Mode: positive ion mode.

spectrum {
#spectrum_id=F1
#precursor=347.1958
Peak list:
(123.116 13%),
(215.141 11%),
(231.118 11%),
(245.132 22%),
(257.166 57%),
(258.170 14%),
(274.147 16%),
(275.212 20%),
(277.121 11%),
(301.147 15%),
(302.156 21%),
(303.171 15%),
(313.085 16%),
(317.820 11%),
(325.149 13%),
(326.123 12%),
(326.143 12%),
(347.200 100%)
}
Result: Formula: undetermined. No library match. Observed at 3.8 min.

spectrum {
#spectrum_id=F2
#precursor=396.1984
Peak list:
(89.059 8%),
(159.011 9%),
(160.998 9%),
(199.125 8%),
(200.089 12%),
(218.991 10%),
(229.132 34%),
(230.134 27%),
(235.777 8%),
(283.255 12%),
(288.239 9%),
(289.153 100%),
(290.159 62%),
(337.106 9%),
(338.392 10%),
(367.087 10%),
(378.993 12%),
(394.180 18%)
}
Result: By mass alone: 89.059 C4H9O2+. Formula: undetermined. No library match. Observed at 4.3 min.

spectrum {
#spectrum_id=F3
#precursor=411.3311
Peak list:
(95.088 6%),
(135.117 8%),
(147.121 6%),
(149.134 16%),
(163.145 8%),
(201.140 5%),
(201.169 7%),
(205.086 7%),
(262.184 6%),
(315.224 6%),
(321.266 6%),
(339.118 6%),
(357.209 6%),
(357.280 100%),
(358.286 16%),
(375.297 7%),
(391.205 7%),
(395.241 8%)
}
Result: By mass alone: 149.134 C11H17+, 135.117 C10H15+. Formula: undetermined. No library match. Observed at 5.3 min.

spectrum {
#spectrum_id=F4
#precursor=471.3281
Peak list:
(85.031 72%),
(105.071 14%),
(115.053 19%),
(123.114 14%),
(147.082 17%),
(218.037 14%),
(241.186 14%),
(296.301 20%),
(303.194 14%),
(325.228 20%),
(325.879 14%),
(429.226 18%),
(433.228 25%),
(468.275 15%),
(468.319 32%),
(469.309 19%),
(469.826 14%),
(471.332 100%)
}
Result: By mass alone: 105.071 C8H9+. Formula: undetermined. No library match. Observed at 6.2 min.

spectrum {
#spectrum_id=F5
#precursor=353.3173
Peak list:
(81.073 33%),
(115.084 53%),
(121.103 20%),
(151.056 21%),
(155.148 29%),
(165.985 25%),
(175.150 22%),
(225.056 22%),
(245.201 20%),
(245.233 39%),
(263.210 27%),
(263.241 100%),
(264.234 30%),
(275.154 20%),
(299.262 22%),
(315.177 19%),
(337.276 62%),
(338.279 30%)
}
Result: Formula: undetermined. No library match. Observed at 6.7 min.

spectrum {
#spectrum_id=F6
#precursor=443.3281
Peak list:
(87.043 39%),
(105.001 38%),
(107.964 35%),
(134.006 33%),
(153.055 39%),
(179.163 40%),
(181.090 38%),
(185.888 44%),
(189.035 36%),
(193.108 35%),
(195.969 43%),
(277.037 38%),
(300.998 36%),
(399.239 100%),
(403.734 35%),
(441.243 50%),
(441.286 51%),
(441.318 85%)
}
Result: By mass alone: 153.055 C8H9O3+, 87.043 C4H7O2+. Formula: undetermined. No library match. Observed at 9.0 min.

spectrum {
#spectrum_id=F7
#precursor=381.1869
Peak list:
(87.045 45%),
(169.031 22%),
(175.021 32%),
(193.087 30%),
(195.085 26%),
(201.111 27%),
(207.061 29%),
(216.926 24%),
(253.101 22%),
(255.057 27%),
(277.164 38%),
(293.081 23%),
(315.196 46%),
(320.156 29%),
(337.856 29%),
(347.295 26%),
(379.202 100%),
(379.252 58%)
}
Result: By mass alone: 87.045 C4H7O2+. Formula: undetermined. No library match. Observed at 9.4 min.

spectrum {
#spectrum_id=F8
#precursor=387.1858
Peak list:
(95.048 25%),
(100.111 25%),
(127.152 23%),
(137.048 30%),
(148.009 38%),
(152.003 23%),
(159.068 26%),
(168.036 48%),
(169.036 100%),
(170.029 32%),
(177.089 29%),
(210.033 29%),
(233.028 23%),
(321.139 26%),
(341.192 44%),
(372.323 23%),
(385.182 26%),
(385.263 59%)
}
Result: By mass alone: 100.111 C6H14N+. Formula: undetermined. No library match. Observed at 10.4 min.

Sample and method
Sample origin: Homo sapiens
Mass spectrometer: impact
Sample: clinical group: healthy; material: feces; extract: ethanol-water (9:1); method: C18 reverse phase, ESI positive, Maxis Impact HD; time: day 6
Data set: Malawi Legume Study
Tags: Stool, metabolomics
Accession: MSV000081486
